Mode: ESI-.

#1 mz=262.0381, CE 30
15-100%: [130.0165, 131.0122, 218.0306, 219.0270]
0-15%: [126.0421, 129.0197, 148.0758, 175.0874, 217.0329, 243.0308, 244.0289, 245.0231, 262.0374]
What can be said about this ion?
Reads as metal adduct ion. Retention 5.3 min.

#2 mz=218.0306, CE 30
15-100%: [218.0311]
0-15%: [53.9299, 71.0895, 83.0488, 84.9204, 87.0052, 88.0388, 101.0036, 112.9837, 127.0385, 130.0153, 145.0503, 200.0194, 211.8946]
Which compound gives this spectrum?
Neutral losses: H2O to 200.0194. Retention 5.4 min.

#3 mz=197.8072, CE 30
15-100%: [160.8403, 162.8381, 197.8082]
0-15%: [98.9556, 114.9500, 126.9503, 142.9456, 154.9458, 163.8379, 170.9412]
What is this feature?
Reads as inorganic or metal-containing ion. Retention 5.4 min.

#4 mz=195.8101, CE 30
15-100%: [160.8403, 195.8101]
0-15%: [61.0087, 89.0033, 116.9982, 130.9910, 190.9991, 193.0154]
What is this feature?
Reads as inorganic or metal-containing ion. The spectrum may be mixed. Retention 5.4 min.

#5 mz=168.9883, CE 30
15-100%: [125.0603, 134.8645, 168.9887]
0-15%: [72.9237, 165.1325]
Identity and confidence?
Reads as inorganic or metal-containing ion. A better scan would help confirm this. Retention 5.4 min.

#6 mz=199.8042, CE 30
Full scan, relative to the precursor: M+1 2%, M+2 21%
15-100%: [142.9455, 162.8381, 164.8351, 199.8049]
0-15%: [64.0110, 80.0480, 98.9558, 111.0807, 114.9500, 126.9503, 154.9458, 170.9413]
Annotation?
Reads as inorganic or metal-containing ion. Retention 5.5 min.

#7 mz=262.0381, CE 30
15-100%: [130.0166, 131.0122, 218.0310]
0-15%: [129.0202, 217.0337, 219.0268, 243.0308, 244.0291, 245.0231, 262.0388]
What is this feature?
Reads as metal adduct ion. Retention 5.5 min.

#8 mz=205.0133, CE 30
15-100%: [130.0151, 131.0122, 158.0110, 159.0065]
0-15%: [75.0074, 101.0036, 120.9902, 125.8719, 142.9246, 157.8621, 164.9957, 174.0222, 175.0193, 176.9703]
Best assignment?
Neutral losses: CH2O2 to 159.0065, C2H2O3 to 131.0122. Formula candidates: C5H6ClN4O3- (43% of fragment height). Retention 5.6 min.

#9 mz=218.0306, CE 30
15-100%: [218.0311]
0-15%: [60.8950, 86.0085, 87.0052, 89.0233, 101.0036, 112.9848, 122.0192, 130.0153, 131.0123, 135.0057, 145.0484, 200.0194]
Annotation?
Neutral losses: H2O to 200.0194. Retention 5.6 min.

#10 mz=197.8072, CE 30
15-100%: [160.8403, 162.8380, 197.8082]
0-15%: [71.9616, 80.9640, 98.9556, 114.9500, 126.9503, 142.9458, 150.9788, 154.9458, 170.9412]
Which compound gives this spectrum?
Reads as inorganic or metal-containing ion. Retention 5.6 min.

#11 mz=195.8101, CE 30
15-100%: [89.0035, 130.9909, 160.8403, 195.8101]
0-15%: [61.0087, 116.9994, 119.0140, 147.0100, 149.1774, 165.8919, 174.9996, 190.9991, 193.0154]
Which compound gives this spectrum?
Reads as inorganic or metal-containing ion. The spectrum may be mixed. Retention 5.6 min.

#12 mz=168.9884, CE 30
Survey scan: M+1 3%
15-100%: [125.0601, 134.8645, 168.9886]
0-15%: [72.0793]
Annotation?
Reads as inorganic or metal-containing ion. A better scan would help confirm this. Retention 5.6 min.

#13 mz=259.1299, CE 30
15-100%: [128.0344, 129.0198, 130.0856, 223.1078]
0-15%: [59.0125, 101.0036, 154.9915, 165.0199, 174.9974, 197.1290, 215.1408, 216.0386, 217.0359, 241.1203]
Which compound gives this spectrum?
Tentative composition C11H19N2O5-. The call may need more than this one scan. Retention 5.6 min.
Annotated peaks: m/z 128.0344 C5H6NO3-; m/z 130.0856 C6H12NO2-; m/z 197.1290 C10H17N2O2- (CH2O3 lost); m/z 223.1078 C11H15N2O3- (2 H2O lost)

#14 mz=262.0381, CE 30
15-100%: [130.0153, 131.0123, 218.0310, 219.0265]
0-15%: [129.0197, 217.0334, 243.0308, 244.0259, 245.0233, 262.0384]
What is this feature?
Reads as metal adduct ion. Retention 5.7 min.

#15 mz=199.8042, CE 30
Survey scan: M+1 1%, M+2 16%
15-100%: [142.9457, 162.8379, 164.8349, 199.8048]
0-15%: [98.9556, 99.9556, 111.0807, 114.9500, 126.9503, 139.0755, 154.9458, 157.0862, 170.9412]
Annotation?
Reads as inorganic or metal-containing ion. Retention 5.7 min.

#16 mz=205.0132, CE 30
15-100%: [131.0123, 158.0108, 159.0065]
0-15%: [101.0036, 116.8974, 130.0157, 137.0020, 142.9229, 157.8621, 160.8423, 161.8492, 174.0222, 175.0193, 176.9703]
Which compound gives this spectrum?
Neutral losses: CH2O2 to 159.0065, C2H2O3 to 131.0123. Formula candidates: C4H6N4O4P- (40% of fragment height). Retention 5.7 min.

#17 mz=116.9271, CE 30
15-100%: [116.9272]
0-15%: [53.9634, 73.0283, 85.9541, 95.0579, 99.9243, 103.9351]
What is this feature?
Reads as inorganic or metal-containing ion. Retention 5.8 min.

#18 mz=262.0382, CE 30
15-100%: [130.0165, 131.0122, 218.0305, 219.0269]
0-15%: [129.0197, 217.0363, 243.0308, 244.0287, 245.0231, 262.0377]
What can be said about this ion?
Reads as metal adduct ion. Retention 5.9 min.

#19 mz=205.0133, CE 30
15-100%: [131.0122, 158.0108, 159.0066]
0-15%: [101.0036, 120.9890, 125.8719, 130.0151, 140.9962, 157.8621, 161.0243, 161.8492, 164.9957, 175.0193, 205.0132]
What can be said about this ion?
Neutral losses: CH2O2 to 159.0066, C2H2O3 to 131.0122. Formula candidates: C4H6N4O4P- (54% of fragment height). Retention 5.9 min.

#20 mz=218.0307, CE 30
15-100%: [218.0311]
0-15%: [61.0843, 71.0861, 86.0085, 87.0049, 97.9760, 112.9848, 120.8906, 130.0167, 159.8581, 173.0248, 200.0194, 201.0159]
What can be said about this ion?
Neutral losses: H2O to 200.0194. Retention 5.9 min.

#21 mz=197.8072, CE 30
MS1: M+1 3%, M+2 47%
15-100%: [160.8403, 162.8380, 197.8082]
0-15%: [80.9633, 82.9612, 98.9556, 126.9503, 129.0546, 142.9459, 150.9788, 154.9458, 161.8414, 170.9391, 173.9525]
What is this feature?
Reads as inorganic or metal-containing ion. Retention 5.9 min.

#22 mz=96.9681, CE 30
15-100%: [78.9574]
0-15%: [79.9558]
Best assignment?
Reads as inorganic or metal-containing ion. Retention 6.0 min.

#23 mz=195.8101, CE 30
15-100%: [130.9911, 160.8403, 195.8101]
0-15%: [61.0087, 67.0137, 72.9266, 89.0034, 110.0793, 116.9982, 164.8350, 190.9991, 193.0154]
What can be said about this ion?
Reads as inorganic or metal-containing ion. The spectrum may be mixed. Retention 6.0 min.

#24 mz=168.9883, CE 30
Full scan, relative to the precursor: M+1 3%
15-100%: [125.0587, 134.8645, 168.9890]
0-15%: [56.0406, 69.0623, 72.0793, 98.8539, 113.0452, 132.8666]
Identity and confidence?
Reads as inorganic or metal-containing ion. A better scan would help confirm this. Retention 6.0 min.

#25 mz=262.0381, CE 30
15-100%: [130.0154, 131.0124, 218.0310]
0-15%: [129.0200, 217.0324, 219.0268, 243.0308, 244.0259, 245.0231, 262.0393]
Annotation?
Reads as metal adduct ion. Retention 6.0 min.

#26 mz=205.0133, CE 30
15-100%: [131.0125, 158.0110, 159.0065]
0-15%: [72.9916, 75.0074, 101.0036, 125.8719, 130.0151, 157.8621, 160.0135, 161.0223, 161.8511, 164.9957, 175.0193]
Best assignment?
Neutral losses: CH2O2 to 159.0065, C2H2O3 to 131.0125. Formula candidates: C5H6ClN4O3- (49% of fragment height). Retention 6.1 min.

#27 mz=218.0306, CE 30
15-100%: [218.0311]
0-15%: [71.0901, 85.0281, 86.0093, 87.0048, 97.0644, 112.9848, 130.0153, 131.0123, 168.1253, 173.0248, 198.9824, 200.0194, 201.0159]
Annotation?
Reads as magnesium adduct ion (MgC9H8NO4-). Retention 6.1 min.

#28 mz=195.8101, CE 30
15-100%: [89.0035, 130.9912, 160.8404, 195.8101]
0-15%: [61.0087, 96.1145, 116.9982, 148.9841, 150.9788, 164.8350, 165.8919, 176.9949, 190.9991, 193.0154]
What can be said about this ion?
Reads as inorganic or metal-containing ion. The spectrum may be mixed. Retention 6.1 min.

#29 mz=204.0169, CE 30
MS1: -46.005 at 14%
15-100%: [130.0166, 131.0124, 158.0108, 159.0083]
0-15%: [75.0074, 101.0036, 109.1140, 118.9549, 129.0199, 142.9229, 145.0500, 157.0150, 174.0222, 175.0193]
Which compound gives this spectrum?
Neutral losses: CH2O2 to 158.0108, C2H2O3 to 130.0166. Retention 6.2 min.

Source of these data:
Sample origin: Homo sapiens
MS platform: Agilent 6545 QTOF
Study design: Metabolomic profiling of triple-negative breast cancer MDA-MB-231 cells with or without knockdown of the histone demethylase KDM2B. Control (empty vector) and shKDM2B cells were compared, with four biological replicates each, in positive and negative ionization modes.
Sample: material: breast cancer cells; extract: 80% methanol; genotype: KDM2B knockdown (shKDM2B); strain: MDA-MB-231; chromatography: Reversed phase; Agilent InfityLab Poroshell 120 SB-C18 (100 x 2.1mm, 2.7um)
Data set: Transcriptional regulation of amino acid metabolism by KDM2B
